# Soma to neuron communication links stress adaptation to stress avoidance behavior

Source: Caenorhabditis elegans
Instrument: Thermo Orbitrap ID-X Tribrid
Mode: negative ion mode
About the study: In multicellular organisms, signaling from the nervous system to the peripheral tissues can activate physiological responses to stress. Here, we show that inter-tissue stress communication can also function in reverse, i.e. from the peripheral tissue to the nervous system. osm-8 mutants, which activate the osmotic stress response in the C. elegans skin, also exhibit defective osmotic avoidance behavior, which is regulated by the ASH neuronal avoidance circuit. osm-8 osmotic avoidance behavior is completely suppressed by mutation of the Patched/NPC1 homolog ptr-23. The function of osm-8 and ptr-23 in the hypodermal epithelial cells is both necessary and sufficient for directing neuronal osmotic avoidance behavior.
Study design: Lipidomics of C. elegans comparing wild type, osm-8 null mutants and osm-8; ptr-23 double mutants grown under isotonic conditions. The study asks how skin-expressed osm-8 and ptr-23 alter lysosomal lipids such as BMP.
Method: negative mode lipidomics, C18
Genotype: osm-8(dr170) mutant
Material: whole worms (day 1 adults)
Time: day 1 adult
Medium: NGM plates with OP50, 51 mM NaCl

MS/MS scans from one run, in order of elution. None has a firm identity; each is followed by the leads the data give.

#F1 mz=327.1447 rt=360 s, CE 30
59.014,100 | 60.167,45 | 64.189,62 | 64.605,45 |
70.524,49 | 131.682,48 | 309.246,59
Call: Tentative composition C16H23O7-. This scan alone may not settle the call. Some main peaks are unassigned, so the spectrum may be mixed. The spectrum may be mixed.

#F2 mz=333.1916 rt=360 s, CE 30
59.014,100 (C2H3O2-) | 61.988,28 | 87.009,55 (C3H3O3-) | 113.061,23 (C6H9O2-) |
288.052,24
Call: Tentative composition C16H29O7-. Estimated probability 0.69. The spectrum may be mixed.

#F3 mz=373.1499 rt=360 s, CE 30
59.014,100 (C2H3O2-) | 87.009,25 (C3H3O3-) | 91.801,19
Call: Tentative composition C17H25O9-. Estimated probability 0.72. The spectrum may be mixed.

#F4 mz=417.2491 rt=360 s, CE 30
57.035,13 (C3H5O-) | 59.014,100 (C2H3O2-) | 99.046,13 (C5H7O2-) | 161.222,12
Call: Ion formula C21H37O8-; adduct and structure open. Estimated probability 0.94. The spectrum may be mixed.

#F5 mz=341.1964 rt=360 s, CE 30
59.014,100 (C2H3O2-) | 60.897,54 | 84.929,55 | 87.009,61 (C3H3O3-) |
135.832,45
Call: Tentative composition C18H29O6-. Estimated probability 0.89. The spectrum may be mixed.

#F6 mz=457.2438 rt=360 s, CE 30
54.867,33 | 59.014,100 (C2H3O2-) | 159.016,35
Call: Tentative composition C23H37O9-. This ion alone may not settle the call. Estimated probability 0.86. The spectrum may be mixed.

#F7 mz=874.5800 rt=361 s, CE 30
223.134,17 (C13H19O3-) | 251.829,6 | 281.249,100 (C18H33O2-) | 293.212,94 (C18H29O3-) |
294.111,6 (C11H21NO6P-) | 295.231,7 | 614.734,7 | 628.291,6 |
709.599,6 (C43H81O7-) | 712.459,11
Call: Likely the lipid PC 36:3;O2 (C44H82NO10P, [M+CH3COO]-). Estimated probability 0.74.

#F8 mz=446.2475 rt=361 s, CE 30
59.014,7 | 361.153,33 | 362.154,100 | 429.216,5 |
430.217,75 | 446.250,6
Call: Tentative composition C22H37O9-. The selected precursor is its M+1 isotope peak.

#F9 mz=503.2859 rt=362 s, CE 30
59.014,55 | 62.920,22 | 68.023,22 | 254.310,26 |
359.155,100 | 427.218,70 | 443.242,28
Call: Tentative composition C25H43O10-. This ion alone may not settle the call. Some main peaks are unassigned, so the spectrum may be mixed. The spectrum may be mixed.

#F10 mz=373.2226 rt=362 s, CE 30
59.014,100 (C2H3O2-) | 59.849,22 | 64.342,22 | 87.009,38 (C3H3O3-)
Call: Ion formula C19H33O7-; adduct and structure open. Estimated probability 0.95. The spectrum may be mixed.

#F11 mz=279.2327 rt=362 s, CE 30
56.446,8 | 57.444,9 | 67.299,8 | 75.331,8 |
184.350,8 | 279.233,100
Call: Tentative composition C18H31O2-. This scan alone may not settle the call.

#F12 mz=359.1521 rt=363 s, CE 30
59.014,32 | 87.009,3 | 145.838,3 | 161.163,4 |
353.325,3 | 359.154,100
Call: Tentative composition C17H25O8-. The selected precursor is its M+2 isotope peak. Estimated probability 0.88. The spectrum may be mixed.

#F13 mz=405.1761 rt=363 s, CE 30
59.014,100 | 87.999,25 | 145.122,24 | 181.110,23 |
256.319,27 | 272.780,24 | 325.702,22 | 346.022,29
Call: Ion formula C18H29O10-; adduct and structure open. This scan alone may not settle the call. The spectrum may be mixed.

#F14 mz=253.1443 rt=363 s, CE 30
60.069,22 | 70.904,21 | 209.155,100 (C13H21O2- (CO2 lost))
Call: Likely formula C14H22O4 ([M-H]-, ion C14H21O4-). Estimated probability 0.80. The spectrum may be mixed.
Possible structures for C14H22O4 [M-H]- (probability): 26% C=C1C(=O)OC(CCCCCCCC)C1C(=O)O | 3% 4-methyl-2-octyl-5-oxo-2H-furan-3-carboxylic acid, CCCCCCCCC1OC(=O)C(C)=C1C(=O)O | 71% other

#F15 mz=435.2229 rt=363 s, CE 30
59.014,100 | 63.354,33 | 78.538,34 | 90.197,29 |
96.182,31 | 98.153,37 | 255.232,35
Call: Tentative composition C20H35O10-. This scan alone may not settle the call. Some main peaks are unassigned, so the spectrum may be mixed.
